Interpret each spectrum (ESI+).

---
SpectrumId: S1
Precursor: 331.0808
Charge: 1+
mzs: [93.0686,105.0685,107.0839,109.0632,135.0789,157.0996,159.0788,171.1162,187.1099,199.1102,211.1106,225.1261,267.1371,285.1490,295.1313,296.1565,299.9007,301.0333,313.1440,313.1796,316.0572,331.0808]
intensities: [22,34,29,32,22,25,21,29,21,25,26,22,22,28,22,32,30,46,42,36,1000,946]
label: [null,null,null,null,null,null,null,null,null,null,null,null,null,null,null,null,null,"C15H9O7+ loss of C2H6",null,null,"C16H12O7+•","precursor"]
-> Best ion formula, uncertain: C17H15O7+. Class: Flavonoids. Confidence 0.88. Retention time: 370 s.

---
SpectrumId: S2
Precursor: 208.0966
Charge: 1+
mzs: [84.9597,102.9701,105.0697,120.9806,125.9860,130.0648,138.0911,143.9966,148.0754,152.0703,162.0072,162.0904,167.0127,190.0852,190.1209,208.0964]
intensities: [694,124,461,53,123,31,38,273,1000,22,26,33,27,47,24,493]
label: [null,null,"C8H9+",null,null,null,null,null,"C9H10NO+ loss of C2H4O2",null,null,null,null,"C11H12NO2+ loss of H2O",null,"precursor"]
-> C11H14NO3+; most likely C11H13NO3 as [M+H]+. No structure assigned. Confidence 0.74. Retention time: 295 s.

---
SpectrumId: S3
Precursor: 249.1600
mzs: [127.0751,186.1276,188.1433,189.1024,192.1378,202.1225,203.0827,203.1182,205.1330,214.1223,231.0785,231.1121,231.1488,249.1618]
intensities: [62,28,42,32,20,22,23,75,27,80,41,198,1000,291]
label: ["C7H11O2+",null,"C13H18N+ loss of CH3NO2",null,null,null,null,"C12H15N2O+ loss of C2H6O",null,"C14H16NO+ loss of H2O + NH3",null,null,"C14H19N2O+ loss of H2O","precursor"]
-> C14H21N2O2+; most likely C14H20N2O2 as [M+H]+. No structure assigned. Confidence 0.72. Retention time: 148 s.

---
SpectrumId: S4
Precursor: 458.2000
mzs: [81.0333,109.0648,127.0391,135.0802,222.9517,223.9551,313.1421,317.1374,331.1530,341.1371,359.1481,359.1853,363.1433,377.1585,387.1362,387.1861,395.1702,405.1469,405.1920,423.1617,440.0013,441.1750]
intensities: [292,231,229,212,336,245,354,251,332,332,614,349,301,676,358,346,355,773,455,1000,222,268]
label: ["C5H5O+","C7H9O+","C6H7O3+","C9H11O+",null,null,"C19H21O4+","C18H21O5+","C19H23O5+","C20H21O5+","C20H23O6+ loss of CH9NO4",null,"C19H23O7+ loss of C2H9NO3","C20H25O7+ loss of CH7NO3",null,null,"C20H27O8+ loss of CH5NO2",null,null,null,null,"C21H29O10+ loss of NH3"]
-> C21H32NO10+; most likely C21H28O10 as [M+NH4]+. No structure assigned. Confidence 0.94. Retention time: 322 s.

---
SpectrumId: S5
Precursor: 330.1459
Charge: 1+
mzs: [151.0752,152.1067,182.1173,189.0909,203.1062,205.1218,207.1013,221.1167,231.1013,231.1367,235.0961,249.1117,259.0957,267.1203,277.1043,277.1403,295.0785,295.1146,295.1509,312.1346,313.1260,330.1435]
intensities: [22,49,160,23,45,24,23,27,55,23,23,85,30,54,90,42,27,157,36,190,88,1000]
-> Neutral losses: H2O to 312.1346. Fragments with one fitting formula: 152.1067 C9H14NO+, 151.0752 C9H11O2+. Retention time: 234 s.

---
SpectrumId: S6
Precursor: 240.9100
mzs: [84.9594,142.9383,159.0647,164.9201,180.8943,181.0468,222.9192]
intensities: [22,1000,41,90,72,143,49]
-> Reads as inorganic or metal-containing ion. Confidence 0.80. Retention time: 49 s.

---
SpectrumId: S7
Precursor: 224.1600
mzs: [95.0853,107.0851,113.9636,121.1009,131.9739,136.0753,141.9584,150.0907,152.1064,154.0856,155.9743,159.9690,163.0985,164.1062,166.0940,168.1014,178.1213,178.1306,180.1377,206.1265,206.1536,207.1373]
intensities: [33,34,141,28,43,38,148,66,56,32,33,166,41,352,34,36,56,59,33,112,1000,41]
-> No confident match or formula. Retention time: 399 s.

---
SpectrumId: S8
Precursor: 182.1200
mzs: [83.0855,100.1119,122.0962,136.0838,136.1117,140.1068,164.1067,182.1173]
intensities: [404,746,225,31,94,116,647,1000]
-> No annotation. Retention time: 281 s.

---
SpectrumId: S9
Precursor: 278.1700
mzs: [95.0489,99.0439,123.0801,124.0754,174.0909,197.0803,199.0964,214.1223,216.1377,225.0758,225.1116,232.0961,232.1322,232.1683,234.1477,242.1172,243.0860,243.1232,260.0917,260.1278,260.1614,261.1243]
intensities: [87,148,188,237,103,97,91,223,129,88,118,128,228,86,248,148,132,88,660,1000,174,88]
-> Fragments with one fitting formula: 99.0439 C5H7O2+. Retention time: 188 s.

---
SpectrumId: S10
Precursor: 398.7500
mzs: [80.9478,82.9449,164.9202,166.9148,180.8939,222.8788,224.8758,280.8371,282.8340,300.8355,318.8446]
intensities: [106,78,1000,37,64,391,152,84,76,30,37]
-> Reads as inorganic or metal-containing ion. Confidence 0.80. Retention time: 43 s.

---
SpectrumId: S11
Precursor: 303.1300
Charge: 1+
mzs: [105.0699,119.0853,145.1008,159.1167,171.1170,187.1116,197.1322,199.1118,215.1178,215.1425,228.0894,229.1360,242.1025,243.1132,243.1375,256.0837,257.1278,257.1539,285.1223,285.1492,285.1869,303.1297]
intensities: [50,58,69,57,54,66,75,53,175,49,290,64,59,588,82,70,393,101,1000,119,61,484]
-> Fragments with one fitting formula: 145.1008 C11H13+, 119.0853 C9H11+. Retention time: 394 s.

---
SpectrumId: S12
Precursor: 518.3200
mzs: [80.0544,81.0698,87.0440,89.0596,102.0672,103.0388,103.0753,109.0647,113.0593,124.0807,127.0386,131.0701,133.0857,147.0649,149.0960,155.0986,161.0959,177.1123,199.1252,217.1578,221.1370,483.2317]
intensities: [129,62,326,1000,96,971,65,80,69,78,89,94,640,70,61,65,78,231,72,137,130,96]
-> Fragments with one fitting formula: 149.0960 C10H13O+, 147.0649 C6H11O4+, 133.0857 C6H13O3+, 131.0701 C6H11O3+, 127.0386 C6H7O3+, 113.0593 C6H9O2+, 109.0647 C7H9O+, 103.0753 C5H11O2+, 103.0388 C4H7O3+, 89.0596 C4H9O2+, 87.0440 C4H7O2+, 81.0698 C6H9+. Retention time: 338 s.

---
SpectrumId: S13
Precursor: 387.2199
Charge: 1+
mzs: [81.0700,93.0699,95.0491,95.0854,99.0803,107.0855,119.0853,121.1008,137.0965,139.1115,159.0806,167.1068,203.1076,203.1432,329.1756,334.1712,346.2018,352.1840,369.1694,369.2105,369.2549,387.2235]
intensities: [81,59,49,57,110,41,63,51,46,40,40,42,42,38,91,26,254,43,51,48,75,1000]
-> Fragments with one fitting formula: 167.1068 C10H15O2+, 139.1115 C9H15O+, 121.1008 C9H13+, 119.0853 C9H11+, 107.0855 C8H11+, 99.0803 C6H11O+, 95.0854 C7H11+, 95.0491 C6H7O+, 93.0699 C7H9+, 81.0700 C6H9+. Retention time: 390 s.

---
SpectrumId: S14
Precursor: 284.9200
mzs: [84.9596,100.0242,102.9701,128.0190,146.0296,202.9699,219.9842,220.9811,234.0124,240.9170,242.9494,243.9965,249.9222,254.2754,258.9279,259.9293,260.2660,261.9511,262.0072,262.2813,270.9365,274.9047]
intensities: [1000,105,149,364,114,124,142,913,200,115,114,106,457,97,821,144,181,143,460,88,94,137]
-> Reads as inorganic or metal-containing ion. Confidence 0.65. Retention time: 34 s.

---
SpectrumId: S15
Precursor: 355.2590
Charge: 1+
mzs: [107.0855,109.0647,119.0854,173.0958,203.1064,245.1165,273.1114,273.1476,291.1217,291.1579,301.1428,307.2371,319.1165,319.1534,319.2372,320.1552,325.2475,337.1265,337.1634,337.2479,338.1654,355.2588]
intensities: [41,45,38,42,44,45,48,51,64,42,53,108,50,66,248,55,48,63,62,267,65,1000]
label: ["C8H11+","C7H9O+","C9H11+","C12H13O+",null,null,null,null,null,null,null,"C18H31N2O2+ loss of CH4O2",null,null,"C19H31N2O2+ loss of 2 H2O",null,"C18H33N2O3+ loss of CH2O",null,null,"C19H33N2O3+ loss of H2O",null,"precursor"]
-> Best ion formula, uncertain: C19H35N2O4+. Confidence 0.79. Retention time: 298 s.
Chance of each structure for C19H36N2O5 [M+H-H2O]+: 0.29 Lipoxamycin, CC(C)CCCC(=O)CCCCCCC(=O)CCN(O)C(=O)C(N)CO | 0.71 none of these

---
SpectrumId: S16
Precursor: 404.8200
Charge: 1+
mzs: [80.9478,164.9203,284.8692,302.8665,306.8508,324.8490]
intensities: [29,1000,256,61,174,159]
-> Reads as inorganic or metal-containing ion. Confidence 0.80. Retention time: 46 s.

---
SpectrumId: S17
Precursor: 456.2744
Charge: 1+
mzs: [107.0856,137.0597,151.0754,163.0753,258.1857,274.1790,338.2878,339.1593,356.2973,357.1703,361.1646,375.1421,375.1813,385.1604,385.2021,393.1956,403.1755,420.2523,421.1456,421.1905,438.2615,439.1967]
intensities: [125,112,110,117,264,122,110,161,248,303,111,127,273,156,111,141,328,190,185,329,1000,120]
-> Neutral losses: 2 H2O to 420.2523. Fragments with one fitting formula: 151.0754 C9H11O2+, 137.0597 C8H9O2+, 107.0856 C8H11+. Retention time: 357 s.

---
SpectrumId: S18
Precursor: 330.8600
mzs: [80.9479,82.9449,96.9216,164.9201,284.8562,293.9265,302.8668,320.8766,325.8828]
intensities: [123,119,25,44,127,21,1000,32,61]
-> Reads as inorganic or metal-containing ion. Confidence 0.80. Retention time: 45 s.

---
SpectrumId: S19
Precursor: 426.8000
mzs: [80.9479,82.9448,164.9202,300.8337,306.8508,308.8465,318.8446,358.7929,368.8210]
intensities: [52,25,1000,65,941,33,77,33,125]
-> Reads as inorganic or metal-containing ion. Confidence 0.80. Retention time: 47 s.

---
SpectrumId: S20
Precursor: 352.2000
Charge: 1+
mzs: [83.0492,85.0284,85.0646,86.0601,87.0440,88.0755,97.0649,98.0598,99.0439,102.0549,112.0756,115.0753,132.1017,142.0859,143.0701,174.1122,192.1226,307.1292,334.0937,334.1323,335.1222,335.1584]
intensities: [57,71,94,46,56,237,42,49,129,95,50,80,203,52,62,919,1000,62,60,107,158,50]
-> Fragments with one fitting formula: 174.1122 C8H16NO3+, 143.0701 C7H11O3+, 142.0859 C7H12NO2+, 132.1017 C6H14NO2+, 115.0753 C6H11O2+, 102.0549 C4H8NO2+, 99.0439 C5H7O2+, 88.0755 C4H10NO+, 87.0440 C4H7O2+, 85.0646 C5H9O+, 85.0284 C4H5O2+, 83.0492 C5H7O+. Retention time: 110 s.

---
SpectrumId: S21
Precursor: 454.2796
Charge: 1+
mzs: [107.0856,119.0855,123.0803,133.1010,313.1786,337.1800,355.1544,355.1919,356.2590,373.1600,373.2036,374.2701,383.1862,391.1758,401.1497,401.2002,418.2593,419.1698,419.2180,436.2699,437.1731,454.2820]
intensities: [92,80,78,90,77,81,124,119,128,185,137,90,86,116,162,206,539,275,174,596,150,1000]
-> Neutral losses: H2O to 436.2699, 2 H2O to 418.2593. Fragments with one fitting formula: 133.1010 C10H13+, 123.0803 C8H11O+, 119.0855 C9H11+, 107.0856 C8H11+. Retention time: 387 s.

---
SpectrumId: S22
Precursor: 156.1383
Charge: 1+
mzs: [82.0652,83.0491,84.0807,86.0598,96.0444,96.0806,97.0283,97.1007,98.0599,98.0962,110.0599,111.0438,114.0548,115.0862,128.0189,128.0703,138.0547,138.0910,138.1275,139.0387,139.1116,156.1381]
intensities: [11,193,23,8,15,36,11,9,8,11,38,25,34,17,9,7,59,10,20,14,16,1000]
label: ["C5H8N+ loss of C4H10O","C5H7O+ loss of C4H11N","C5H10N+ loss of C4H8O","C4H8NO+ loss of C5H10",null,"C6H10N+ loss of C3H8O",null,"C7H13+ loss of C2H5NO","C5H8NO+ loss of C4H10","C6H12N+ loss of C3H6O",null,null,null,null,null,null,null,null,"C9H16N+ loss of H2O",null,"C9H15O+ loss of NH3","precursor"]
-> C9H18NO+; most likely C9H17NO as [M+H]+. No structure assigned. Confidence 0.84. Retention time: 57 s.
